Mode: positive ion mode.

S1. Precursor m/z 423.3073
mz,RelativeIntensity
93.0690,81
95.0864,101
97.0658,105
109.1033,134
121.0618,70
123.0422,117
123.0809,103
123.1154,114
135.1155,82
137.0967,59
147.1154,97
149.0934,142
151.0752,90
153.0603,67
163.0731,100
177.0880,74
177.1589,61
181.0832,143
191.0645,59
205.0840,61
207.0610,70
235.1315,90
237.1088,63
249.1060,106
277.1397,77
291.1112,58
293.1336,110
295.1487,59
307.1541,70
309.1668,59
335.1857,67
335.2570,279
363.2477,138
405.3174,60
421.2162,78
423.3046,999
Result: Fragments with one fitting formula: 97.0658 C6H9O+, 95.0864 C7H11+. tR 7.8 min.

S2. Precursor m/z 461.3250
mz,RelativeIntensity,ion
107.0861,75,C8H11+
109.1033,76,
113.0617,77,
121.1021,72,C9H13+
123.0426,124,
123.0805,132,C8H11O+
133.1032,62,
135.1148,73,
137.0573,158,
138.0645,58,
145.1033,75,
147.1163,71,C11H15+
149.0965,227,C10H13O+
149.1310,92,
165.0916,999,C10H13O2+
166.0977,79,
167.1060,57,C10H15O2+
177.0909,58,C11H13O2+
181.0881,80,
189.1270,99,C13H17O+
197.0799,102,
201.1629,73,
209.0764,66,
227.1467,59,
231.1336,58,
245.1525,92,
253.1352,75,
255.1196,90,
269.1328,105,
309.2553,143,
337.2519,141,
355.2116,57,
355.2656,124,C24H35O2+
403.2767,56,
459.2634,100,
459.3040,73,
Result: C28H45O5+; most likely C28H44O5 as [M+H]+. No structure assigned. Likely class: Steroids and steroid derivatives. A better scan would help confirm this. tR 7.3 min.
Possible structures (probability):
  CC(CCC(=O)OCCOCCO)C1CCC2C3CCC4CC(O)CCC4(C)C3CC(=O)C12C as [M+H-H2O]+ (in silico) (0.09)
  CCOC(=O)C1CCC2(C)C(CCC3C2CC(=O)C2(C)C(C(C)CCC(=O)OC)CCC32)C1 as [M+H]+ (0.08)
  CC(CCC(=O)OCC=CCO)C1CCC2C3CCC4CC(O)CCC4(C)C3CC(=O)C12C as [M+H]+ (0.07)
  CCOC(=O)CCC(C)C1CCC2C3CCC4CC(OC(C)=O)CCC4(C)C3CC(=O)C12C as [M+H]+ (0.03)
  not listed (0.73)

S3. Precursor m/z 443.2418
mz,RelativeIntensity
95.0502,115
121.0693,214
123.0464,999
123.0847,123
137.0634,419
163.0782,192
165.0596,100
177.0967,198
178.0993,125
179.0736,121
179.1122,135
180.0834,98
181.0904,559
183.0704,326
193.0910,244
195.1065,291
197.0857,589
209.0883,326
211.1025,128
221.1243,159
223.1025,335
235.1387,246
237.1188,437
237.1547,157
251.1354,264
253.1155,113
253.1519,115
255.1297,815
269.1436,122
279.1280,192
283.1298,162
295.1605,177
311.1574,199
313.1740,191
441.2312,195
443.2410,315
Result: Fragments with one fitting formula: 95.0502 C6H7O+. tR 11.1 min.

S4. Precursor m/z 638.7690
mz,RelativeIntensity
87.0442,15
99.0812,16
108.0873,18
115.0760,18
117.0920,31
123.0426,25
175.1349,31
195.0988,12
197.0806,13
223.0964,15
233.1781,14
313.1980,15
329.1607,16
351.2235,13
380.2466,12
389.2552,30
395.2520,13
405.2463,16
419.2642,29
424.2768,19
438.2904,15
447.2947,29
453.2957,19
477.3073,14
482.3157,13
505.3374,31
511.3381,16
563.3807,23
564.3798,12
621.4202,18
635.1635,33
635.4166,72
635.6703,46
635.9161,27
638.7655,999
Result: Fragments with one fitting formula: 117.0920 C6H13O2+, 87.0442 C4H7O2+. tR 9.9 min.

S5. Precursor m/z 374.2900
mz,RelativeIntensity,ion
79.0538,41,C6H7+
81.0702,113,C6H9+
93.0708,61,C7H9+
95.0859,146,C7H11+
97.1017,66,C7H13+
107.0858,62,C8H11+
109.1008,150,C8H13+
117.0708,35,
119.0839,42,
121.1005,168,C9H13+
125.0981,46,
131.0855,51,C10H11+
133.1014,145,C10H13+
135.1176,97,C10H15+
137.0963,37,
139.1107,101,
145.1022,37,
147.1171,74,C11H15+
149.0959,51,C10H13O+
149.1333,61,C11H17+
151.1116,40,
153.0909,58,C9H13O2+
155.1066,76,C9H15O2+
161.1296,36,
167.1059,83,
169.1221,35,
229.1938,95,
247.2057,182,C17H27O+
257.1888,70,
265.2160,174,C17H29O2+
266.2225,55,
275.2004,263,C18H27O2+
276.2025,60,
279.2342,37,
293.2099,999,
294.2135,174,
Result: C20H40NO5+; most likely C20H36O5 as [M+NH4]+. No structure assigned. Likely class: Fatty Acyls. tR 7.2 min.

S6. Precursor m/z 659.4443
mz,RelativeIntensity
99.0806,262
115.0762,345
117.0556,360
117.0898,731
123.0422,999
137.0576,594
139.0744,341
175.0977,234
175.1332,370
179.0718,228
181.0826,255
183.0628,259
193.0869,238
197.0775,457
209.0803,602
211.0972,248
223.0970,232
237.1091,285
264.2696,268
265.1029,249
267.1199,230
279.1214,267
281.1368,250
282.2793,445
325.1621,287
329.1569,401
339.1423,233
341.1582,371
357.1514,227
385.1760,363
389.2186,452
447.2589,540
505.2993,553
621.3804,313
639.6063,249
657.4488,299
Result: Fragments with one fitting formula: 117.0556 C5H9O3+. tR 8.4 min.

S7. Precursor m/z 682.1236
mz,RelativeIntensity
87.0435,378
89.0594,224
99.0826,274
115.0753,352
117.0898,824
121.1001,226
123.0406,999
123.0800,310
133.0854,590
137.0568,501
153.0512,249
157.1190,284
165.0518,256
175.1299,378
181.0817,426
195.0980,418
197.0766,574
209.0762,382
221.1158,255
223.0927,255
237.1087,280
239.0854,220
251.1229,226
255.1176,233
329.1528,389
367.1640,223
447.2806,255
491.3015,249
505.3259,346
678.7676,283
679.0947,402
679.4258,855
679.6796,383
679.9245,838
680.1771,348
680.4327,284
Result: Fragments with one fitting formula: 89.0594 C4H9O2+, 87.0435 C4H7O2+. tR 9.2 min.

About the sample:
Source: Mus musculus
Mass spectrometer: maXis
Preparation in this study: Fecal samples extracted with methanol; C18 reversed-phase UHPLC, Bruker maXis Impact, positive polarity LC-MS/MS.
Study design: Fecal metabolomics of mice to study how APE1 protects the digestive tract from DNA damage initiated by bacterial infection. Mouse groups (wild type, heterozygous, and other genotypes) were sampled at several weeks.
Material: feces
Method: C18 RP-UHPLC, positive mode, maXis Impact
Extract: methanol
Dataset: SEED Mouse Fecal
